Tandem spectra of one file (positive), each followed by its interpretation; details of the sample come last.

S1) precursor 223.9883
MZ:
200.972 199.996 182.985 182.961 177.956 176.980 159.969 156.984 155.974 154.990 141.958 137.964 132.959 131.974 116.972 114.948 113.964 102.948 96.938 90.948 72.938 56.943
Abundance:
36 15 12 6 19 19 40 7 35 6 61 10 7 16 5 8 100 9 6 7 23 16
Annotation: Reads as inorganic or metal-containing ion. RT 6.1 min.

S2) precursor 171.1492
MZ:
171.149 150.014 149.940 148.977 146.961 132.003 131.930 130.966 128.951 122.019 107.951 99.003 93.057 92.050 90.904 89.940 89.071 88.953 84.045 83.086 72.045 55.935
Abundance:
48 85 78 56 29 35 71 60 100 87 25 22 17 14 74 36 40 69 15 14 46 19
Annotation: Best ion formula, uncertain: C9H19N2O+. A better scan would help confirm this. Much of the strong signal is not assigned to this ion. RT 6.1 min.

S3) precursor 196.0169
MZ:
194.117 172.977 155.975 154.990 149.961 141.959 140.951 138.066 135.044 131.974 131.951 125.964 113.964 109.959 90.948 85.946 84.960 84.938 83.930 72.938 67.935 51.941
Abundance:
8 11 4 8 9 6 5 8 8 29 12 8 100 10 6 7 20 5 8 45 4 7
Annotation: Reads as inorganic or metal-containing ion. RT 6.1 min.

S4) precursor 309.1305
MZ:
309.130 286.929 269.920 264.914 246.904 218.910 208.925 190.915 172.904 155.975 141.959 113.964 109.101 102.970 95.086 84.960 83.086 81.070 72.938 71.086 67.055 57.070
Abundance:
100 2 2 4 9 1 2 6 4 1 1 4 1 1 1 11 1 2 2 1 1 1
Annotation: Best ion formula, uncertain: C12H17N6O4+. Another ion of the same compound would help confirm this. RT 6.1 min.

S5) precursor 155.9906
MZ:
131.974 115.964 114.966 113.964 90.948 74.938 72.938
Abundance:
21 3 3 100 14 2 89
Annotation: Reads as inorganic or metal-containing ion. RT 6.1 min.

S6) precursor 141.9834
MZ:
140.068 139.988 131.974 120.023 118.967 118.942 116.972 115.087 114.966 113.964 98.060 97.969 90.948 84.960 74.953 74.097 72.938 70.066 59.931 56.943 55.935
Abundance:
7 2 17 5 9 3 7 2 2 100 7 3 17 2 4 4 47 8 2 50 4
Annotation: Reads as inorganic or metal-containing ion. RT 6.2 min.

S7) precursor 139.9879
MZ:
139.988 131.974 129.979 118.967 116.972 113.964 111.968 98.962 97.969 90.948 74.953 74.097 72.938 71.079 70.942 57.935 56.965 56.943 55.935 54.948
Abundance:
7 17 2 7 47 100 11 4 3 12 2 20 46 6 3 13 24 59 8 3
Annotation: Reads as inorganic or metal-containing ion. RT 6.2 min.

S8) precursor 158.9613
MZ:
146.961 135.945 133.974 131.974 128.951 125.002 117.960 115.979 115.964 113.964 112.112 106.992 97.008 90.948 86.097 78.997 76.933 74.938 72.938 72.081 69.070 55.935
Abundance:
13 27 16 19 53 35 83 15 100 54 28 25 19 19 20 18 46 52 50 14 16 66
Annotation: Reads as inorganic or metal-containing ion. RT 6.2 min.

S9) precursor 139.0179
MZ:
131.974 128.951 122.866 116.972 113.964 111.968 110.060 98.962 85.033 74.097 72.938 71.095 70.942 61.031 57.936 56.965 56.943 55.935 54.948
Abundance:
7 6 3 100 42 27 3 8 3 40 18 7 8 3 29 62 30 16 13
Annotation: Reads as inorganic or metal-containing ion. RT 6.2 min.

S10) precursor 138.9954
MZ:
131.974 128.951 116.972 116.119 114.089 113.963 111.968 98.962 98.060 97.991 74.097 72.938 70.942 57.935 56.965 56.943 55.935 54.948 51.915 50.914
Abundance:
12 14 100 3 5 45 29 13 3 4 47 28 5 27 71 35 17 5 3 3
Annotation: Reads as inorganic or metal-containing ion. RT 6.2 min.

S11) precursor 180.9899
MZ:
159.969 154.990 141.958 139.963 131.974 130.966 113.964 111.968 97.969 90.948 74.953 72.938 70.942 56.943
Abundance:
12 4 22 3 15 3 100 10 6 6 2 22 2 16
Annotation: Reads as inorganic or metal-containing ion. RT 6.2 min.

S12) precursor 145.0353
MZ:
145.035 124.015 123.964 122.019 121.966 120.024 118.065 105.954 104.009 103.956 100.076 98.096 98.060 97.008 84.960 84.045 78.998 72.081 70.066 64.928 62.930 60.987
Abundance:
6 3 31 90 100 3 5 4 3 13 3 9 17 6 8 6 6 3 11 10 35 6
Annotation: Reads as inorganic or metal-containing ion. A better scan would help confirm this. RT 6.2 min.

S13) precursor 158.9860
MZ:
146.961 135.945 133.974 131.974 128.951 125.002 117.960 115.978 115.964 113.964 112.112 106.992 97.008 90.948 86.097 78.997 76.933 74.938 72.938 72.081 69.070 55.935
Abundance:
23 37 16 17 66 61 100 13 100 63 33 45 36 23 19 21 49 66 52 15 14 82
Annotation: Reads as inorganic or metal-containing ion. RT 6.2 min.

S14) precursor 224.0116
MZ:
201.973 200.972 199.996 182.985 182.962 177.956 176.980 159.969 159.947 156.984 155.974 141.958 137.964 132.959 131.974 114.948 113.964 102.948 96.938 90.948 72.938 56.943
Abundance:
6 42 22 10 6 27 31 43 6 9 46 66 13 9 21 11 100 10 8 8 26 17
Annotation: Reads as inorganic or metal-containing ion. RT 6.2 min.

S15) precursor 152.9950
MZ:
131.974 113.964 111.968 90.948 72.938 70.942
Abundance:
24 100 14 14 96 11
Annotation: Reads as inorganic or metal-containing ion. RT 6.2 min.

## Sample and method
Mass spectrometer: Q Exactive Plus
Preparation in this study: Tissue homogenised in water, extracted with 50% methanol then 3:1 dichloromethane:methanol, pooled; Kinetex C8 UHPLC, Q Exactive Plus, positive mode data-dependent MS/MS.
Run type: pooled QC
Method: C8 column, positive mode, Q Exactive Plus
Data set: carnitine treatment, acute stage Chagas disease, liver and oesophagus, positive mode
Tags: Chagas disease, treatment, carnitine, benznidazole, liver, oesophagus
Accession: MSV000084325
